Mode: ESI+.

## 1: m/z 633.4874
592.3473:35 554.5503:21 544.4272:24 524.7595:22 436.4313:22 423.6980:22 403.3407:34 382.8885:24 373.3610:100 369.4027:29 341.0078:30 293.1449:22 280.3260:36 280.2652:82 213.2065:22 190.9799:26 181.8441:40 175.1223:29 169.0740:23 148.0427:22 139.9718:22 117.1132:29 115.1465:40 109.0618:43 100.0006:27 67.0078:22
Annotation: Best ion formula, uncertain: C37H70KO5+. This ion alone may not settle the call. Some main peaks are unassigned, so the spectrum may be mixed. Elutes at 7.0 min.

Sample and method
Organism: Canis lupus familiaris
Material: colon contents (pooled)
Method: LC-QTOF CSH column, positive mode, MS/MS
Title: Metabolomics Workbench ST000328 - GNPS - Primary metabolites at different points along dog gastrointestinal tract (CSH chromatography)
